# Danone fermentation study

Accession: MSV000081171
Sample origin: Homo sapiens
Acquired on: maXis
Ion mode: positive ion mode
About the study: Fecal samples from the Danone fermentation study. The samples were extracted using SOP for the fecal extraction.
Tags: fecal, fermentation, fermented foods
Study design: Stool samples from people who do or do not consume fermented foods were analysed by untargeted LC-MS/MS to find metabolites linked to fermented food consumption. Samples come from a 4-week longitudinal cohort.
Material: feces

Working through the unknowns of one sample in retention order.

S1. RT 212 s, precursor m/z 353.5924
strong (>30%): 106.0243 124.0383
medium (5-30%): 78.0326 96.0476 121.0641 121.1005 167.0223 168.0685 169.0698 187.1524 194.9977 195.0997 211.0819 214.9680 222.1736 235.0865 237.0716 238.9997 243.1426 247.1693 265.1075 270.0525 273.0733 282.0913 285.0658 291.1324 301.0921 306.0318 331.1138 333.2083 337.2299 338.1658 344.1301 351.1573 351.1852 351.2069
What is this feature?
Fragments with one fitting formula: 121.1005 C9H13+, 121.0641 C8H9O+, 78.0326 C5H4N+.

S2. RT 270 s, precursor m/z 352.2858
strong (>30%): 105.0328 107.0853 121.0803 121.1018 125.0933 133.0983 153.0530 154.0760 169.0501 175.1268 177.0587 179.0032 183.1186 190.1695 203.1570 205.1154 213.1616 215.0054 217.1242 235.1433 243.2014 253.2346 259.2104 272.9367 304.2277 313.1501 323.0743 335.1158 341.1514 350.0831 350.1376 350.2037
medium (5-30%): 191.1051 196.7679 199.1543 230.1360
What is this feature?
Ion formula probably C21H38NO3+. A better scan would help confirm this. Some main peaks are unassigned, so the spectrum may be mixed.

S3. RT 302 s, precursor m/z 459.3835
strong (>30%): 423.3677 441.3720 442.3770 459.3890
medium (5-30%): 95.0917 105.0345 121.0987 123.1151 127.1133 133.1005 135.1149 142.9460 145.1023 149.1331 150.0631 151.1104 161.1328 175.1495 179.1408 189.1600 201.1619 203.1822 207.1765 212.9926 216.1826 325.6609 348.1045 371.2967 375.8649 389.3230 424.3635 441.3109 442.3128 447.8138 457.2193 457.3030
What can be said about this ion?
Ion formula probably C30H51O3+.

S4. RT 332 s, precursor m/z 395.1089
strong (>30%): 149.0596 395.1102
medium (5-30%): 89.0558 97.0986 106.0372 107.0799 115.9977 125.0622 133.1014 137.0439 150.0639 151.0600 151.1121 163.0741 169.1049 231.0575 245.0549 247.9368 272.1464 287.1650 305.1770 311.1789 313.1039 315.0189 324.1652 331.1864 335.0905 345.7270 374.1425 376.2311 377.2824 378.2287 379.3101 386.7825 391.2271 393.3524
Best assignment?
Fragments with one fitting formula: 107.0799 C3H11N2O2+.

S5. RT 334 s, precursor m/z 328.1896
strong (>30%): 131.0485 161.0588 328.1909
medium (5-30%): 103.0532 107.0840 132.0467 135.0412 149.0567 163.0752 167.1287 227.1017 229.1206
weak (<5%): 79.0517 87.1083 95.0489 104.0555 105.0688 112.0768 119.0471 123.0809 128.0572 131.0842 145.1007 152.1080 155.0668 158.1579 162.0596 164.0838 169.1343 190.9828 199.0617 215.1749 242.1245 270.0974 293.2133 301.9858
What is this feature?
Fragments with one fitting formula: 107.0840 C8H11+, 103.0532 C8H7+.

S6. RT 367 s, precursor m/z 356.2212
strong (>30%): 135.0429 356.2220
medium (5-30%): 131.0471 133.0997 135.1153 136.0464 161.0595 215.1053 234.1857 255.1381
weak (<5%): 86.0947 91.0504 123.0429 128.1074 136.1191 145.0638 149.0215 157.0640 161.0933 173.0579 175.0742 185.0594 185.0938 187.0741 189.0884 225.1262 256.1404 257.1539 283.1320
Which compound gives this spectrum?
Fragments with one fitting formula: 135.1153 C10H15+, 133.0997 C10H13+.

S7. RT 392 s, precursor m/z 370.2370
strong (>30%): 370.2368 [precursor]
medium (5-30%): 86.0949 [C5H12N+] 135.0430 [C8H7O2+]
weak (<5%): 84.0782 98.0954 [C6H12N+] 112.0740 [C6H10NO+] 121.1034 128.0612 131.0488 [C9H7O+] 136.0455 138.0891 149.0600 152.1088 159.0430 [C10H7O2+] 161.0572 166.1225 173.0599 175.0749 187.0760 237.1247 248.1997 [C16H26NO+ loss of C7H6O2] 257.1520 [C17H21O2+ loss of C6H11NO] 285.1478 [C18H21O3+ loss of C5H11N]
Which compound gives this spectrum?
[M+H]+ of C23H31NO3; best candidate, uncertain: O=C(C=CCCCCCCC=Cc1ccc2c(c1)OCO2)N1CCCCC1. Likely class: Benzodioxoles.
Possible structures for C23H31NO3 [M+H]+ (probability): O=C(C=CCCCCCCC=Cc1ccc2c(c1)OCO2)N1CCCCC1 0.58; none of these 0.42

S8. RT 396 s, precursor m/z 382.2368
strong (>30%): 382.2373 [precursor]
medium (5-30%): 135.0429 [C8H7O2+]
weak (<5%): 81.0313 84.0799 [C5H10N+] 95.0839 98.0594 [C5H8NO+] 121.0991 126.0875 131.0484 [C9H7O+] 136.0465 138.0903 145.0626 159.0423 161.0587 [C10H9O2+] 162.0615 173.0578 175.0730 185.0580 [C12H9O2+ loss of C12H23NO] 187.0721 230.1582 283.1675 [C19H23O2+ loss of C5H9NO] 311.1614 [C20H23O3+ loss of C4H9N] 313.1817
Which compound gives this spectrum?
Tentatively O=C(C=CC=CCCCCCCC=Cc1ccc2c(c1)OCO2)N1CCCC1 or a related isomer (C24H31NO3, [M+H]+). Likely class: Benzodioxoles.
Possible structures for C24H31NO3 [M+H]+ (probability): O=C(C=CC=CCCCCCCC=Cc1ccc2c(c1)OCO2)N1CCCC1 0.60; CC(C)CNC(=O)C=CC=CCCCCC=CC=Cc1ccc2c(c1)OCO2 (in silico) 0.03; none of these 0.37

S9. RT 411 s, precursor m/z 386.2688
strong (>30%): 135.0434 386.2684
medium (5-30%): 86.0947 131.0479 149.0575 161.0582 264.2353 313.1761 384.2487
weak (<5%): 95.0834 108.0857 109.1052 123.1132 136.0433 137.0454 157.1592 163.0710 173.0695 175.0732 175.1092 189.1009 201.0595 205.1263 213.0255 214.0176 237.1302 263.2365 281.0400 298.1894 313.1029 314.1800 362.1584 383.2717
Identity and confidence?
Formula candidates: C24H36NO3+ (46% of fragment height). Top candidate: [M+H]+ of C24H35NO3. Assuming C24H36NO3+: peaks explained: 313.1761 C20H25O3+, 175.0732 C11H11O2+, 161.0582 C10H9O2+, 135.0434 C8H7O2+, 131.0479 C9H7O+.

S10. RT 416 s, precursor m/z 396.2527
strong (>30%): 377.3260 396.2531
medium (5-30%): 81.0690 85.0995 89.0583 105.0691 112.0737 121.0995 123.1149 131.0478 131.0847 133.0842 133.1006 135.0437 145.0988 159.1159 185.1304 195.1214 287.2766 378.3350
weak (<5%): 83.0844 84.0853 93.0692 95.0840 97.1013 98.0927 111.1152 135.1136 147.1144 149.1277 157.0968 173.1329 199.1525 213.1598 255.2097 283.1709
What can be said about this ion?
Fragments with one fitting formula: 159.1159 C12H15+, 149.1277 C6H17N2O2+, 133.1006 C10H13+, 131.0847 C10H11+, 121.0995 C9H13+, 111.1152 C8H15+, 105.0691 C8H9+, 97.1013 C7H13+, 95.0840 C7H11+, 93.0692 C7H9+, 89.0583 C4H9O2+, 83.0844 C6H11+, 81.0690 C6H9+.

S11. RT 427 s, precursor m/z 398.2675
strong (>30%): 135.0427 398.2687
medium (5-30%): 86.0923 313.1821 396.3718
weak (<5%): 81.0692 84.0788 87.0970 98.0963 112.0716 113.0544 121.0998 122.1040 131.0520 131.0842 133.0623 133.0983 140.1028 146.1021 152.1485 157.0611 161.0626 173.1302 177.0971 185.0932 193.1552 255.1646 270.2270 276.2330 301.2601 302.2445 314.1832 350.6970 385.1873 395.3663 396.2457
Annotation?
Fragments with one fitting formula: 98.0963 C6H12N+, 81.0692 C6H9+.

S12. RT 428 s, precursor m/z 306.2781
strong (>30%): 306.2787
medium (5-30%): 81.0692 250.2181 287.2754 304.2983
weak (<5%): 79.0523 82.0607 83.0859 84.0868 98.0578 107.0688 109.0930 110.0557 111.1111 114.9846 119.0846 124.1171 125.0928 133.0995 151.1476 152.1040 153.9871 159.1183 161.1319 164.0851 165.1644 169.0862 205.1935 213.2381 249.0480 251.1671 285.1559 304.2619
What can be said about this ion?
The ion is C20H36NO+.

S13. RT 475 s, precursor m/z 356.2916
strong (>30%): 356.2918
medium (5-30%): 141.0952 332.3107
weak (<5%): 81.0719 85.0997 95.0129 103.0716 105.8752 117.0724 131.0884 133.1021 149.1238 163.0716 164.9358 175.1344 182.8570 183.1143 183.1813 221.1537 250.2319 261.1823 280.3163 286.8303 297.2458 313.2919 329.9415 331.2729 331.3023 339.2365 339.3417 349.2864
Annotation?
Fragments with one fitting formula: 95.0129 C5H3O2+, 85.0997 C6H13+.

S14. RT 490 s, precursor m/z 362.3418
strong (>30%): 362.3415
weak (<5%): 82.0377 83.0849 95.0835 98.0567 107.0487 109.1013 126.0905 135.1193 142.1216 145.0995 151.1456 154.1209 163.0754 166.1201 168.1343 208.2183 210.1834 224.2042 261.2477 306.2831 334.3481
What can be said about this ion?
The ion is C24H44NO+. A better scan would help confirm this.

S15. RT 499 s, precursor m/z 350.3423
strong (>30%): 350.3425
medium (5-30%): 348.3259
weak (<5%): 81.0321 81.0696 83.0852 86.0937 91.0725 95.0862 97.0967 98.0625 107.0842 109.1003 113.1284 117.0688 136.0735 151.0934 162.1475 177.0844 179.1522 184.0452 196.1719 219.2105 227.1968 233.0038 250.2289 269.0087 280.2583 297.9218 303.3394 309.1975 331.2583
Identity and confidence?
Fragments with one fitting formula: 117.0688 C9H9+, 109.1003 C8H13+, 107.0842 C8H11+, 83.0852 C6H11+, 81.0696 C6H9+.

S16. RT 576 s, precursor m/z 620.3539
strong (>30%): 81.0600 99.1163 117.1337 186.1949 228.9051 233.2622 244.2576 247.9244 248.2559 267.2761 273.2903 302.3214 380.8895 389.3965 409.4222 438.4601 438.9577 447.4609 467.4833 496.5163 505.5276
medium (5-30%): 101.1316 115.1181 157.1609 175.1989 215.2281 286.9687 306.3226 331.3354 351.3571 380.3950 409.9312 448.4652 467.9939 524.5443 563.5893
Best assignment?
Fragments with one fitting formula: 101.1316 C7H17+, 99.1163 C7H15+.
